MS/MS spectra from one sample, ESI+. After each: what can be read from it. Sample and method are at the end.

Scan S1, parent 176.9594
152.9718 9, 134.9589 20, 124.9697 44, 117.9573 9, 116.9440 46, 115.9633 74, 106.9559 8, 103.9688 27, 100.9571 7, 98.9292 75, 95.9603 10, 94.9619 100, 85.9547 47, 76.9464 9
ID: Likely inorganic or metal-containing ion. Elutes at 34 s.

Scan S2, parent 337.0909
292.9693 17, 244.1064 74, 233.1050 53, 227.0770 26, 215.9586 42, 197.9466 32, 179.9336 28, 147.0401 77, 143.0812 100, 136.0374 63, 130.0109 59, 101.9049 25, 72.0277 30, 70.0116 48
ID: No confident match or formula. Elutes at 152 s.

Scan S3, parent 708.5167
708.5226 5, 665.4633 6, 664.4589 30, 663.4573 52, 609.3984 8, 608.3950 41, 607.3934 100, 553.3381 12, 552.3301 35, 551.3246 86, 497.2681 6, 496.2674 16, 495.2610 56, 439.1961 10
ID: Precursor loses C2H7N to 663.4573. Formula candidates: C37H75NO9P+ (92% of fragment height). Elutes at 496 s.

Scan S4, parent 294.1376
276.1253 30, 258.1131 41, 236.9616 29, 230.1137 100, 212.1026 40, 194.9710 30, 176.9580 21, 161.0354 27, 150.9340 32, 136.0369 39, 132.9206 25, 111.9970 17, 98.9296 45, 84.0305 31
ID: Precursor loses H2O to 276.1253. Elutes at 25 s.

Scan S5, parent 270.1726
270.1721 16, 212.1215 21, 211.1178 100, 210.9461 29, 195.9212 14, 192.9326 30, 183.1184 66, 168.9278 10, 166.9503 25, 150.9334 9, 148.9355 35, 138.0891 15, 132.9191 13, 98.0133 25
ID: No annotation. Elutes at 64 s.

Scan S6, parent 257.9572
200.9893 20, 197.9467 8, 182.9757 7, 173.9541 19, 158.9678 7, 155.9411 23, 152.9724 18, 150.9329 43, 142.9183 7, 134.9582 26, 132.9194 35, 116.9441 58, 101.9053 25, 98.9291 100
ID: Likely inorganic or metal-containing ion. Elutes at 59 s.

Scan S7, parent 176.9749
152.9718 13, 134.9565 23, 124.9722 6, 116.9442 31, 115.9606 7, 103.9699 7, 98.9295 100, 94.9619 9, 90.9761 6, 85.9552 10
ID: Likely inorganic or metal-containing ion. Elutes at 151 s.

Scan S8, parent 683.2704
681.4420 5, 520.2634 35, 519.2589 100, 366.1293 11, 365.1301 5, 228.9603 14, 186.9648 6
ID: Formula candidates: C31H48KO14+ (93% of fragment height). Elutes at 342 s.

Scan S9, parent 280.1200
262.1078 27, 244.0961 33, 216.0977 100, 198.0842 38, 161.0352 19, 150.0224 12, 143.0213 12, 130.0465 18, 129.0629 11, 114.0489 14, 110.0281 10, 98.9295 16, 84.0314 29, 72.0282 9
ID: Precursor loses H2O to 262.1078. Elutes at 17 s.

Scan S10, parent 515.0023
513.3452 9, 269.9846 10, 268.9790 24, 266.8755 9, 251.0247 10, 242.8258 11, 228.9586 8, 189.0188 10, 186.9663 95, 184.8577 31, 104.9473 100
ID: Likely inorganic or metal-containing ion. Elutes at 366 s.

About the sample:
Organism: Akkermansia muciniphila
Mass spectrometer: impact HD
Sample metadata: medium: diluted BHI; time: 48 h; extract: 50% methanol-water; setting: anaerobic; strain: ATCC BAA-835; treatment: chemical mixture
Title: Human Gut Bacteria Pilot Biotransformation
